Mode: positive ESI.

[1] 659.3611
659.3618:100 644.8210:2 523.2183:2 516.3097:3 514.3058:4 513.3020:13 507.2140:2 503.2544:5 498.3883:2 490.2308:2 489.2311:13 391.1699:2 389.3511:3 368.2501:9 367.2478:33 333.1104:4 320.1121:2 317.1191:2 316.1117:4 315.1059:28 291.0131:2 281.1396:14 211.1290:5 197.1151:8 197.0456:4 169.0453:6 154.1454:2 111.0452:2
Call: C31H56NaO13+; most likely C31H56O13 as [M+Na]+. No structure assigned. This scan alone may not settle the call. It comes off at 384 s.
Assigned peaks: 659.3618 C31H56NaO13+ precursor; 513.3020 C25H46NaO9+ (C6H10O4 lost); 367.2478 C21H35O5+; 317.1191 C12H22NaO8+; 197.1151 C9H18NaO3+

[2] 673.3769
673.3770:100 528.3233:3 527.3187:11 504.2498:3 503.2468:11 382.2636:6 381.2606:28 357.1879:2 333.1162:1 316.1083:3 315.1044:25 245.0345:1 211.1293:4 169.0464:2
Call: Tentatively Rha-Rha-C10-C10, CCCCCCCC(CC(=O)O)OC(=O)CC(CCCCCCC)OC1OC(C)C(O)C(O)C1OC1OC(C)C(O)C(O)C1O or a related isomer (C32H58O13, [M+Na]+). It comes off at 402 s.
Assigned peaks: 673.3770 C32H58NaO13+ precursor; 527.3187 C26H48NaO9+ (C6H10O4 lost); 381.2606 C20H38NaO5+; 357.1879 C16H30NaO7+; 315.1044 C12H20NaO8+; 211.1293 C10H20NaO3+; 169.0464 C6H10NaO4+
Chance of each structure for C32H58O13 [M+Na]+: 0.67 Rha-Rha-C10-C10, CCCCCCCC(CC(=O)O)OC(=O)CC(CCCCCCC)OC1OC(C)C(O)C(O)C1OC1OC(C)C(O)C(O)C1O; 0.06 CCCCCCCC(CC(=O)O)OC(=O)CC(CCCCCCC)OC1OC(C)C(O)C(OC2OC(C)C(O)C(O)C2O)C1O; 0.05 CCCCCCCC(CC(=O)O)OC(=O)CC(CCCCCCC)OC1(OC2OC(C)C(O)C(O)C2O)COC(C)C(O)C1O; 0.04 CCCCCC(C)C(CC(=O)O)OC(=O)CC(OC1OC(C)C(O)C(O)C1OC1OC(C)C(O)C(O)C1O)C(C)CCCCC; 0.18 something else

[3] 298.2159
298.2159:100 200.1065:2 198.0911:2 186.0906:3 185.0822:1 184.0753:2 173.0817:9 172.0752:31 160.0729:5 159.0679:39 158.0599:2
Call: Tentatively CCCCCCCCC=CCc1cc(=O)c2ccccc2[nH]1 or a related isomer (C20H27NO, [M+H]+). Class: Quinolines and derivatives. It comes off at 399 s.
Assigned peaks: 298.2159 C20H28NO+ precursor; 198.0911 C13H12NO+ (C7H16 lost); 186.0906 C12H12NO+ (C8H16 lost); 184.0753 C12H10NO+ (C8H18 lost); 172.0752 C11H10NO+ (C9H18 lost); 159.0679 C10H9NO+•; 158.0599 C10H8NO+ (C10H20 lost)
Chance of each structure for C20H27NO [M+H]+: 0.53 CCCCCCCCC=CCc1cc(=O)c2ccccc2[nH]1; 0.06 2-[(E)-dec-1-enyl]-1-methylquinolin-4-one, CCCCCCCCC=Cc1cc(=O)c2ccccc2n1C; 0.04 2-octyl-1-prop-1-enylquinolin-4-one, CC=Cn1c(CCCCCCCC)cc(=O)c2ccccc21; 0.37 something else

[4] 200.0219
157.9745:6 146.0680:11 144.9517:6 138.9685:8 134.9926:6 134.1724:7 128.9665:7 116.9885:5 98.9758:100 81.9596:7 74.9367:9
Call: Reads as inorganic or metal-containing ion. It comes off at 413 s.

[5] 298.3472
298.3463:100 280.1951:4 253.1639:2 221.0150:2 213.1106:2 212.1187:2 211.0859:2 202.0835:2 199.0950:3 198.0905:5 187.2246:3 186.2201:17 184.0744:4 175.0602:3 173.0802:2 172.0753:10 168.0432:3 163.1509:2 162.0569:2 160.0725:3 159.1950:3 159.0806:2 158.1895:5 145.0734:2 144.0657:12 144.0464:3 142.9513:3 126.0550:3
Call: The ion is C20H44N+. This scan alone may not settle the call. It comes off at 383 s.

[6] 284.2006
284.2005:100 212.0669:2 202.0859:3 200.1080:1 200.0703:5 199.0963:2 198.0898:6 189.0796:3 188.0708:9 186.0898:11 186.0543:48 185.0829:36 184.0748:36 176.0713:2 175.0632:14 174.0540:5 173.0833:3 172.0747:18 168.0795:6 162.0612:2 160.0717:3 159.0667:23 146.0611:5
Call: Probably not a sample metabolite as such: calcium adduct ion, CaC13H30N3O+. It comes off at 408 s.

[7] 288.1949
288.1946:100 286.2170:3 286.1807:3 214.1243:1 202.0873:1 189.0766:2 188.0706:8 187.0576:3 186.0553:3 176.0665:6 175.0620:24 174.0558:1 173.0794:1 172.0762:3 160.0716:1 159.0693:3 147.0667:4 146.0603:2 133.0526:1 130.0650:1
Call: The ion is C18H26NO2+. This scan alone may not settle the call. It comes off at 408 s.
Assigned peaks: 288.1946 C18H26NO2+ precursor; 188.0706 C11H10NO2+ (C7H16 lost); 175.0620 C10H9NO2+•; 172.0762 C11H10NO+ (C7H16O lost); 147.0667 C9H9NO+•; 146.0603 C9H8NO+ (C9H18O lost)

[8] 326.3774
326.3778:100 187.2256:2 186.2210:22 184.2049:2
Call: [M]+ of C22H48N; probably Didecyl-dimethylammonium, CCCCCCCCCC[N+](C)(C)CCCCCCCCCC or a near isomer. It comes off at 399 s.
Assigned peaks: 326.3778 C22H48N+ precursor; 186.2210 C12H28N+ (C10H20 lost); 184.2049 C12H26N+ (C10H22 lost)
Chance of each structure for C22H48N [M]+: 0.81 Didecyl-dimethylammonium, CCCCCCCCCC[N+](C)(C)CCCCCCCCCC; 0.19 something else

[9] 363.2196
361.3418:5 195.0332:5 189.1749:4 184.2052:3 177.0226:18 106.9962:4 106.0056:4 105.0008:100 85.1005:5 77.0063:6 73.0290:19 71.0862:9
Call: Ion formula probably C18H35O5S+. Another ion of the same compound would help confirm this. It comes off at 421 s.
Assigned peaks: 105.0008 C3H5O2S+; 85.1005 C6H13+; 77.0063 C2H5OS+; 73.0290 C3H5O2+; 71.0862 C5H11+

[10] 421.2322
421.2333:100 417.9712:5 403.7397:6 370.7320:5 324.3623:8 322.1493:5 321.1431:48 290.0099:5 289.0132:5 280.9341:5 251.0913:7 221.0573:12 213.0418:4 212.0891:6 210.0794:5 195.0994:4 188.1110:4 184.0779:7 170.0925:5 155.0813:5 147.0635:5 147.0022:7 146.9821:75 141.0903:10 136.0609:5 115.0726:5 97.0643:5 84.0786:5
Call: Tentatively Tri(butoxyethyl)phosphate, CCCCOCCOP(=O)(OCCOCCCC)OCCOCCCC (C18H39O7P, [M+Na]+). It comes off at 415 s.
Assigned peaks: 421.2333 C18H39NaO7P+ precursor; 321.1431 C12H27NaO6P+ (C6H12O lost); 146.9821 C2H5NaO4P+; 141.0903 C8H13O2+; 97.0643 C6H9O+
Chance of each structure for C18H39O7P [M+Na]+: 0.63 Tri(butoxyethyl)phosphate, CCCCOCCOP(=O)(OCCOCCCC)OCCOCCCC; 0.37 something else

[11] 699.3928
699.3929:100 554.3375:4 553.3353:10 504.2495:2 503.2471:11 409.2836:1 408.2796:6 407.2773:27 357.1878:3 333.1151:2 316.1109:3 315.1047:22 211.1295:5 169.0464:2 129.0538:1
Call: C34H60NaO13+; most likely C34H60O13 as [M+Na]+. No structure assigned. It comes off at 428 s.
Assigned peaks: 699.3929 C34H60NaO13+ precursor; 357.1878 C16H30NaO7+; 333.1151 C12H22NaO9+; 315.1047 C12H20NaO8+; 211.1295 C10H20NaO3+; 169.0464 C6H10NaO4+
Chance of each structure for C34H60O13 [M+Na]+: 0.12 CCCCCCCC=CC(CC(=O)O)OC(=O)CC(CCCCCCC)OC1OC(C)C(O)C(O)C1OC1OC(C)C(O)C(O)C1O (in silico); 0.88 something else

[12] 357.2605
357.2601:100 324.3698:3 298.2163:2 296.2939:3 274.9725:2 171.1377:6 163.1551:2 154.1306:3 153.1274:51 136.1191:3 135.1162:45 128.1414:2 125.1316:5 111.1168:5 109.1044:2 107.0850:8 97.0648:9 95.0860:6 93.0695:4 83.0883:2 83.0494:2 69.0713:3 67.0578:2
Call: By mass alone: 153.1274 C10H17O+, 135.1162 C10H15+, 125.1316 C9H17+, 111.1168 C8H15+, 107.0850 C8H11+, 97.0648 C6H9O+, 95.0860 C7H11+, 93.0695 C7H9+. No confident formula. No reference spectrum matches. It comes off at 400 s.

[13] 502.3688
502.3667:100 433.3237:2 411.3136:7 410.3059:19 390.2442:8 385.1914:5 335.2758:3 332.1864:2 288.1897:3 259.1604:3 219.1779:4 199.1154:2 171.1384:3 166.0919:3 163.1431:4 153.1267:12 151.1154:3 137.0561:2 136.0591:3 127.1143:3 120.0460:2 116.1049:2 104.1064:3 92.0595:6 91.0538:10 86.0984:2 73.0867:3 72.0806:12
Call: Ion formula probably C34H48NO2+. This scan alone may not settle the call. It comes off at 410 s.

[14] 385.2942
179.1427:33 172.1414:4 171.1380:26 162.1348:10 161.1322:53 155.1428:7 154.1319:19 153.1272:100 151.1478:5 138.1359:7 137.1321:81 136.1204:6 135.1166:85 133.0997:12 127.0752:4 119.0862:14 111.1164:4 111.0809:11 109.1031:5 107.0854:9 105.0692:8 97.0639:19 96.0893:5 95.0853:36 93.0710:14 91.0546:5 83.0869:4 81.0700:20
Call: Ion formula probably C22H41O5+. It comes off at 429 s.
Assigned peaks: 179.1427 C12H19O+; 171.1380 C10H19O2+; 161.1322 C12H17+; 155.1428 C10H19O+; 153.1272 C10H17O+; 151.1478 C11H19+; 137.1321 C10H17+; 135.1166 C10H15+; 127.0752 C7H11O2+; 119.0862 C9H11+; 111.0809 C7H11O+; 107.0854 C8H11+; 105.0692 C8H9+; 97.0639 C6H9O+; 95.0853 C7H11+; 91.0546 C7H7+; 81.0700 C6H9+

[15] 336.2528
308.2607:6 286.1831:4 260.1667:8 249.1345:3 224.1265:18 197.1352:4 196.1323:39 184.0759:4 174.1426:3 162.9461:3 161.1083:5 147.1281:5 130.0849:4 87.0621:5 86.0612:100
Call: The ion is C20H34NO3+. This scan alone may not settle the call. It comes off at 424 s.

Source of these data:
Species: Pseudomonas aeruginosa
Acquired on: impact
Preparation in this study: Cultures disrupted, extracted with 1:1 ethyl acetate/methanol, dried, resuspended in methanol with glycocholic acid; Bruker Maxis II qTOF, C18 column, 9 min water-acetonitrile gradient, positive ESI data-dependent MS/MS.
Sample metadata: time: 72 h; medium: LB; strain: PAO1; setting: static 24-well plate, 37 C
Dataset: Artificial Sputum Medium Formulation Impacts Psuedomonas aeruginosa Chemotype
Tags: artificial sputum medium, ASM, Biofilm
